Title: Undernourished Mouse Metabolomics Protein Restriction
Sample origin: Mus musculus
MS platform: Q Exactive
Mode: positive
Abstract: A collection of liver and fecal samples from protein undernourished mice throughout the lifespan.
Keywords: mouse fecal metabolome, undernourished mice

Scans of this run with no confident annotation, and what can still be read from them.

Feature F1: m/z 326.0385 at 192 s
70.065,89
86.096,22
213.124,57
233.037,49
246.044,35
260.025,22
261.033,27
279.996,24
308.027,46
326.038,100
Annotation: Precursor loses H2O to 308.027, C2H6O to 279.996. Peaks explained: 308.027 C11H10N5O2S2+, 246.044 C10H8N5OS+, 70.065 C4H8N+. Likely Urothion, CSc1c(C(O)CO)sc2nc3nc(N)[nH]c(=O)c3nc12 (C11H11N5O3S2, [M+H]+). Confidence 0.71.
Candidates for C11H11N5O3S2 [M+H]+, with the chance of each: Urothion, CSc1c(C(O)CO)sc2nc3nc(N)[nH]c(=O)c3nc12 71% | something else 29%

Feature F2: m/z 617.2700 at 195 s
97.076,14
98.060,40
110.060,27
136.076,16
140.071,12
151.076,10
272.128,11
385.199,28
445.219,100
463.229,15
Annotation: No annotation.

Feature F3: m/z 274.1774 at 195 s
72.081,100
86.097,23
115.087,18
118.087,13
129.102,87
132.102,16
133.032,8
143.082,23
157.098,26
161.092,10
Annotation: Ion C12H24N3O4+, likely [M+H]+ of C12H23N3O4; structure open. This scan alone may not settle the call. Confidence 0.92.
Candidates for C12H23N3O4 [M+H]+, with the chance of each: Ala-Ala-Ile, CCC(C)C(NC(=O)C(C)NC(=O)C(C)N)C(=O)O 11% | Gly-Val-Val, CC(C)C(NC(=O)C(NC(=O)CN)C(C)C)C(=O)O 11% | something else 78%

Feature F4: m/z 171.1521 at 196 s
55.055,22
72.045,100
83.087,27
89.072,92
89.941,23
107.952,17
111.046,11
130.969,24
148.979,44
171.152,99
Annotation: By mass alone: 89.072 C3H9N2O+, 83.087 C6H11+, 72.045 C3H6NO+, 55.055 C4H7+.

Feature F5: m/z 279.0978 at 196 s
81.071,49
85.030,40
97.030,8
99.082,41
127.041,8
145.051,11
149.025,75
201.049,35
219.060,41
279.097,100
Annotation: Precursor loses C6H6 to 201.049. By mass alone: 85.030 C4H5O2+, 81.071 C6H9+. Ranked ion formulas (unconfirmed): C13H15N2O5+, score 0.49.

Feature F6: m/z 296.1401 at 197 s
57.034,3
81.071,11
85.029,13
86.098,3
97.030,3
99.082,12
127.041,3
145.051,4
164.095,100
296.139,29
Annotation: Precursor loses C5H8O4 to 164.095. Assigned ions: 99.082 C6H11O+, 85.029 C4H5O2+, 81.071 C6H9+. Ion C12H18N5O4+, likely [M+H]+ of C12H17N5O4; structure open. Confidence 0.75.
Candidates for C12H17N5O4 [M+H]+, with the chance of each: N6,N6-Dimethyladenosine, CN(C)c1ncnc2c1ncn2C1OC(CO)C(O)C1O 33% | something else 67%

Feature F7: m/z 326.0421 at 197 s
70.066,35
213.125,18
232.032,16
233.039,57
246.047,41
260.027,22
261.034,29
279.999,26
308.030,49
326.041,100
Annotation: Precursor loses H2O to 308.030, C2H6O to 279.999. Best ion formula, uncertain: C11H12N5O3S2+. This scan alone may not settle the call. Confidence 0.61.
Candidates for C11H11N5O3S2 [M+H]+, with the chance of each: Urothion, CSc1c(C(O)CO)sc2nc3nc(N)[nH]c(=O)c3nc12 41% | something else 59%

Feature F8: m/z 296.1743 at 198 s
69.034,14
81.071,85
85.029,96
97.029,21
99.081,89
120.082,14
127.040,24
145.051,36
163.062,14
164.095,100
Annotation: Fragment formulas: 99.081 C6H11O+, 85.029 C4H5O2+. Best ion formula, uncertain: C12H26NO7+. Confidence 0.64.

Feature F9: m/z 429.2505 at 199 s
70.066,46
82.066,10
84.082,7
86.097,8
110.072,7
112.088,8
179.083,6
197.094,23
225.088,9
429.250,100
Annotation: By mass alone: 86.097 C5H12N+, 84.082 C5H10N+, 82.066 C5H8N+, 70.066 C4H8N+. Often a marker: 86.097 (leucine or isoleucine immonium), 70.066 (proline immonium); isomers are possible. Ranked ion formulas (unconfirmed): C23H33N4O4+, score 0.12.

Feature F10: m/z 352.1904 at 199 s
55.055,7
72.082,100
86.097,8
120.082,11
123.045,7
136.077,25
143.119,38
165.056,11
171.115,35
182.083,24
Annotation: [M+H]+ of C17H25N3O5; a weak lead is Val-Ala-Tyr, CC(NC(=O)C(N)C(C)C)C(=O)NC(Cc1ccc(O)cc1)C(=O)O or something close to it. This scan alone may not settle the call. Confidence 0.51.
Candidates for C17H25N3O5 [M+H]+, with the chance of each: Val-Ala-Tyr, CC(NC(=O)C(N)C(C)C)C(=O)NC(Cc1ccc(O)cc1)C(=O)O 32% | Ala-Val-Tyr, CC(N)C(=O)NC(C(=O)NC(Cc1ccc(O)cc1)C(=O)O)C(C)C 3% | something else 65%

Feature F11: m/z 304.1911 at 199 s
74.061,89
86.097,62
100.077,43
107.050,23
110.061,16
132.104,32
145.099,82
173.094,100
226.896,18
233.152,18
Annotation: Fragments: 100.077 C5H10NO+, 86.097 C5H12N+, 74.061 C3H8NO+. Best ion formula, uncertain: C18H26NO3+. Confidence 0.74.

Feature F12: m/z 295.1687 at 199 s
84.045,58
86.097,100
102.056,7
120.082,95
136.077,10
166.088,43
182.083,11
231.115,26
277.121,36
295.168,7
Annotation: [M+H]+ of C15H22N2O4; probably CC(=O)NC(CCCCNCc1ccccc1O)C(=O)O or a near isomer. Class: Carboxylic acids and derivatives. This scan alone may not settle the call. Confidence 0.70.
Candidates for C15H22N2O4 [M+H]+, with the chance of each: CC(=O)NC(CCCCNCc1ccccc1O)C(=O)O 45% | CC(=O)N(Cc1ccccc1O)C(CCCCN)C(=O)O 6% | something else 49%

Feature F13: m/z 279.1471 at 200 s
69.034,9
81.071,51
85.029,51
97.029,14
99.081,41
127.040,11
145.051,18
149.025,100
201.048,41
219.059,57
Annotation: Precursor loses C6H12O6 to 99.081. Ion C12H23O7+, likely [M+H]+ of C12H22O7; structure open. This scan alone may not settle the call. Confidence 0.88.
Candidates for C12H22O7 [M+H]+, with the chance of each: OCC1OC(OC2CCC(O)CC2)C(O)C(O)C1O 11% | OCC1OC(OC2CCCCC2O)C(O)C(O)C1O (in silico) 7% | something else 82%

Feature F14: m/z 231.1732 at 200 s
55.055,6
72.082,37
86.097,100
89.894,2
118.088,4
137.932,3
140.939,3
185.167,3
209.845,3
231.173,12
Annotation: Best ion formula, uncertain: C11H23N2O3+. This scan alone may not settle the call. Confidence 0.62.
Candidates for C11H22N2O3 [M+H]+, with the chance of each: H-Ile-Val-OH, CCC(C)C(N)C(=O)NC(C(=O)O)C(C)C 28% | Leucylvaline, CC(C)CC(N)C(=O)NC(C(=O)O)C(C)C 3% | something else 69%

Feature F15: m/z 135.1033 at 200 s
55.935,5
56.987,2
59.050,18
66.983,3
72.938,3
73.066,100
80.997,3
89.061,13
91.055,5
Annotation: Precursor loses C2H6O to 89.061. Assigned ions: 89.061 C4H9O2+, 73.066 C4H9O+, 59.050 C3H7O+. Likely 2-(2-Ethoxyethoxy)ethanol, CCOCCOCCO (C6H14O3, [M+H]+). Class: Organooxygen compounds. Confidence 0.79.
Candidates for C6H14O3 [M+H]+, with the chance of each: 2-(2-Ethoxyethoxy)ethanol, CCOCCOCCO 79% | something else 21%

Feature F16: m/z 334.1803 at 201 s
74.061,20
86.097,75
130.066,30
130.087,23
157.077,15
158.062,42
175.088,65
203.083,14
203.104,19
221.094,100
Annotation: Assigned ions: 175.088 C10H11N2O+, 86.097 C5H12N+. Ion C17H24N3O4+, likely [M+H]+ of C17H23N3O4; structure open. Confidence 0.78.
Candidates for C17H23N3O4 [M+H]+, with the chance of each: CC(C)CC(NC(=O)C(N)CC1C(=O)Nc2ccccc21)C(=O)O 14% | CC(C)CC(N)C(=O)NC(CC1C(=O)Nc2ccccc21)C(=O)O (in silico) 7% | something else 79%

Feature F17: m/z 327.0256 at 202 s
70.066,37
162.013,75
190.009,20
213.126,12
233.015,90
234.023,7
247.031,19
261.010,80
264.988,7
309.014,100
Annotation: Precursor loses H2O to 309.014. Tentatively Hirudonucleodisulfide b, CSc1c(C(O)CO)sc2nc3[nH]c(=O)[nH]c(=O)c3nc12 (C11H10N4O4S2, [M+H]+). This scan alone may not settle the call. Confidence 0.56.
Candidates for C11H10N4O4S2 [M+H]+, with the chance of each: Hirudonucleodisulfide b, CSc1c(C(O)CO)sc2nc3[nH]c(=O)[nH]c(=O)c3nc12 56% | something else 44%

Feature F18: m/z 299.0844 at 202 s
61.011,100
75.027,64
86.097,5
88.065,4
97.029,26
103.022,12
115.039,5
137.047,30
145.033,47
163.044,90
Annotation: Tentatively 5'-Methylthioinosine, CSCC1OC(n2cnc3c(=O)[nH]cnc32)C(O)C1O (C11H14N4O4S, [M+H]+). This scan alone may not settle the call. Confidence 0.51.
Candidates for C11H14N4O4S [M+H]+, with the chance of each: 5'-Methylthioinosine, CSCC1OC(n2cnc3c(=O)[nH]cnc32)C(O)C1O 51% | something else 49%

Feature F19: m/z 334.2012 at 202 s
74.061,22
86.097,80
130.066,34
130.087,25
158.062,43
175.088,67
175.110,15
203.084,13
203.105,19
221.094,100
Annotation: Ion C14H28N3O6+, likely [M+H]+ of C14H27N3O6; structure open. This scan alone may not settle the call. Confidence 0.90.

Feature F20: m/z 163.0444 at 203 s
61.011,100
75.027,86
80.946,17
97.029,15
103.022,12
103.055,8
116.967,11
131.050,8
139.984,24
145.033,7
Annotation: Precursor loses C2H4O2 to 103.022. Ranked ion formulas (unconfirmed): C6H11O3S+, score 0.49.

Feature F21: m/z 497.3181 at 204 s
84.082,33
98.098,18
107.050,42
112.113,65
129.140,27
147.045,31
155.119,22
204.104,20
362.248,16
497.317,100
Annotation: Ion C28H41N4O4+, likely [M+H]+ of C28H40N4O4; structure open. This scan alone may not settle the call. Confidence 0.81.
Candidates for C28H40N4O4 [M+H]+, with the chance of each: O=C1CC(c2ccc(O)cc2)NCCCNCCCCN(C(=O)CCc2ccc(O)cc2)CCCN1 (in silico) 16% | something else 84%

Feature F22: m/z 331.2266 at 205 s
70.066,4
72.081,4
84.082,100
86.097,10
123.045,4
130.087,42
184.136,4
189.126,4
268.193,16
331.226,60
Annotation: Ion C16H31N2O5+, likely [M+H]+ of C16H30N2O5; structure open. This scan alone may not settle the call. Confidence 0.85.
Candidates for C16H30N2O5 [M+H]+, with the chance of each: NC(CCCCNC(=O)CCCCCCCCC(=O)O)C(=O)O (in silico) 10% | NCCCCC(NC(=O)CCCCCCCCC(=O)O)C(=O)O (in silico) 6% | something else 84%

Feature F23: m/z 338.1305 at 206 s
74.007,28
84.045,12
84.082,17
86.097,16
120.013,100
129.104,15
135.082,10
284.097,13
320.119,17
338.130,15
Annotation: Precursor loses H2O to 320.119, 3 H2O to 284.097. By mass alone: 86.097 C5H12N+, 84.082 C5H10N+, 84.045 C4H6NO+. Often a marker: 86.097 (leucine or isoleucine immonium), 84.082 (lysine or pipecolate immonium); isomers are possible.

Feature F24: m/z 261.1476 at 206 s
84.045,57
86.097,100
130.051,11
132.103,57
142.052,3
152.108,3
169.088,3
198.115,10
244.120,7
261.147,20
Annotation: Precursor loses C5H7NO3 to 132.103. Fragment formulas: 132.103 C6H14NO2+, 86.097 C5H12N+, 84.045 C4H6NO+. [M+H]+ of C11H20N2O5; a weak lead is gamma-Glutamylleucine, CC(C)CC(NC(=O)CCC(N)C(=O)O)C(=O)O or something close to it. Class: Carboxylic acids and derivatives. Confidence 0.58.
Candidates for C11H20N2O5 [M+H]+, with the chance of each: gamma-Glutamylleucine, CC(C)CC(NC(=O)CCC(N)C(=O)O)C(=O)O 58% | gamma-Glu-Ile, CCC(C)C(NC(=O)CCC(N)C(=O)O)C(=O)O 15% | 2-[[(4S)-4-amino-4-carboxybutanoyl]amino]hexanoic acid, CCCCC(NC(=O)CCC(N)C(=O)O)C(=O)O 8% | something else 19%

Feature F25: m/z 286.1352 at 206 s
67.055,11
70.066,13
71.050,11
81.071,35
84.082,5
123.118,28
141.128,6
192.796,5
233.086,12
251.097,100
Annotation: Precursor loses H2O + NH3 to 251.097. Fragment formulas: 251.097 C10H19O5S+, 233.086 C10H17O4S+, 123.118 C9H15+, 81.071 C6H9+, 71.050 C4H7O+, 67.055 C5H7+. Best ion formula, uncertain: C10H24NO6S+. Confidence 0.70.

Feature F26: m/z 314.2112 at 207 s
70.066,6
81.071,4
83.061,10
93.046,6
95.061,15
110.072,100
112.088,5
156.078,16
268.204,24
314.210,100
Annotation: Precursor loses CH2O2 to 268.204. Best ion formula, uncertain: C15H28N3O4+. This scan alone may not settle the call. Confidence 0.89.

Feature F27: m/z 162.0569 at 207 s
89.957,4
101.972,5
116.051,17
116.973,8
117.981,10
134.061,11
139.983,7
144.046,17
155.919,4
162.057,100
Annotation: Precursor loses H2O to 144.046, CO to 134.061, CH2O2 to 116.051. Ion C9H8NO2+, likely [M+H]+ of C9H7NO2; structure open. Class: Quinolines and derivatives. This scan alone may not settle the call. Confidence 0.91.
Candidates for C9H7NO2 [M+H]+, with the chance of each: 2,8-Quinolinediol, O=c1ccc2cccc(O)c2[nH]1 41% | 3-hydroxy-1H-quinolin-2-one, O=c1[nH]c2ccccc2cc1O 7% | quinoline-2,6-diol, Oc1ccc2nc(O)ccc2c1 6% | 2,4-Quinolinediol, Oc1cc(O)c2ccccc2n1 6% | something else 40%

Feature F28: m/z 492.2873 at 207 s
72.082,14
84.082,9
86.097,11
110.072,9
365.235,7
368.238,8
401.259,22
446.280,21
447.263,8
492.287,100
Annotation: Precursor loses CH3NO to 447.263, CH2O2 to 446.280. Best ion formula, uncertain: C24H38N5O6+. This scan alone may not settle the call. Confidence 0.75.

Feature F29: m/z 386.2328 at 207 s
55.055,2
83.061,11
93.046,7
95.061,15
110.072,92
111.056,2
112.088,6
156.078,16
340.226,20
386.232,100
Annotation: Precursor loses CH2O2 to 340.226. Best ion formula, uncertain: C18H32N3O6+. Class: Carboxylic acids and derivatives. Confidence 0.89.

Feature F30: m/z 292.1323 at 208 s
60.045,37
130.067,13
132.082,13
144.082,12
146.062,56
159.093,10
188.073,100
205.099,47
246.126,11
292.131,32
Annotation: Precursor loses CH2O2 to 246.126. Peaks explained: 205.099 C11H13N2O2+, 188.073 C11H10NO2+, 146.062 C9H8NO+, 132.082 C9H10N+, 130.067 C9H8N+, 60.045 C2H6NO+. [M+H]+ of C14H17N3O4; probably NC(CO)C(=O)NC(Cc1c[nH]c2ccccc12)C(=O)O or a near isomer. Class: Carboxylic acids and derivatives. Confidence 0.74.
Candidates for C14H17N3O4 [M+H]+, with the chance of each: NC(CO)C(=O)NC(Cc1c[nH]c2ccccc12)C(=O)O 74% | something else 26%
